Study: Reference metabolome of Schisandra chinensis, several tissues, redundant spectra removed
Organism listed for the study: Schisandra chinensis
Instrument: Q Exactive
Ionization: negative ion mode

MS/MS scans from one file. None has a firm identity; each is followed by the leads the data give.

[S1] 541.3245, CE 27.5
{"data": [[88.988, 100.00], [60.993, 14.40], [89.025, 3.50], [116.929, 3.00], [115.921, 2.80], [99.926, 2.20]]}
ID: Ranked ion formulas (unconfirmed): C26H45N4O8- (77% of fragment height). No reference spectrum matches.

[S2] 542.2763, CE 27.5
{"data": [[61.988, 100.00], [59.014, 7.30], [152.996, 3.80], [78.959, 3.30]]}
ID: Best ion formula, uncertain: C30H40NO8-. (p = 0.85).
Peak formulas, by exact mass: 59.014 C2H3O2-

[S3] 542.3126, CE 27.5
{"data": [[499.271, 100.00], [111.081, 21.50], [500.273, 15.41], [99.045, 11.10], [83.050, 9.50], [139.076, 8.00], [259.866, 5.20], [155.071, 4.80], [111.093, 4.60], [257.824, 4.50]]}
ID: Fragments with one fitting formula: 111.081 C7H11O-, 99.045 C5H7O2-, 83.050 C5H7O-. Formula: undetermined. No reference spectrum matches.

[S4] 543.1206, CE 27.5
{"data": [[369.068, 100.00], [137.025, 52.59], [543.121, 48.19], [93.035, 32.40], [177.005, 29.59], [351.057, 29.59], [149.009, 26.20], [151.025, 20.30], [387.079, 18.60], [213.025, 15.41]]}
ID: Ranked ion formulas (unconfirmed): C19H27O18- (97% of fragment height); C20H31O13S2- (97% of fragment height). Under C19H27O18-: assigned ions: 387.079 C12H19O14-, 369.068 C12H17O13-, 351.057 C12H15O12-, 213.025 C5H9O9-, 177.005 C5H5O7-, 151.025 C4H7O6-, 149.009 C4H5O6-, 137.025 C7H5O3-, 93.035 C6H5O-. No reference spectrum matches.

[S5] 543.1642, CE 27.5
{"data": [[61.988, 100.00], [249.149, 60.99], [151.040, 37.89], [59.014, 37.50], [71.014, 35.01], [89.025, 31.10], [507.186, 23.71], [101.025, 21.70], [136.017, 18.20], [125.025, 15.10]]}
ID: Best ion formula, uncertain: C25H32ClO11-. (p = 0.64).
Peak formulas, by exact mass: 59.014 C2H3O2- | 71.014 C3H3O2- | 89.025 C3H5O3- | 101.025 C4H5O3- | 125.025 C6H5O3- | 136.017 C7H4O3-• | 151.040 C8H7O3- | 249.149 C15H21O3-

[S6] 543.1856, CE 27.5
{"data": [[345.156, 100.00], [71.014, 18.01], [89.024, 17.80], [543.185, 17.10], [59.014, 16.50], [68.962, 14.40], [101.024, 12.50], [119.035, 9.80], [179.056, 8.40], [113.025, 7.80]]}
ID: Fragments with one fitting formula: 119.035 C4H7O4-, 113.025 C5H5O3-, 101.024 C4H5O3-, 89.024 C3H5O3-, 71.014 C3H3O2-, 59.014 C2H3O2-. Often a marker: 89.024 (lactate); isomers are possible. Ranked ion formulas (unconfirmed): C28H31O11- (91% of fragment height). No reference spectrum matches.

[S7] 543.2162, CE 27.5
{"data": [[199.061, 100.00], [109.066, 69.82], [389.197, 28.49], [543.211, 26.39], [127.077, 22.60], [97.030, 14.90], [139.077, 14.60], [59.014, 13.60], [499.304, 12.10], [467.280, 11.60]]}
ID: Fragments with one fitting formula: 139.077 C8H11O2-, 127.077 C7H11O2-, 109.066 C7H9O-, 97.030 C5H5O2-, 59.014 C2H3O2-. Formula: undetermined. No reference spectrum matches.

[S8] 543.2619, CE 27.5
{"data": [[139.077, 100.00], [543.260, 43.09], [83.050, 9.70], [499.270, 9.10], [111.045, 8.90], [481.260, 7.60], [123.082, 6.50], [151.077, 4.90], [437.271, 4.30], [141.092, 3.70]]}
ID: Fragments with one fitting formula: 123.082 C8H11O-, 111.045 C6H7O2-, 83.050 C5H7O-. Ranked ion formulas (unconfirmed): C31H35N4O5- (79% of fragment height). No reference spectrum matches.
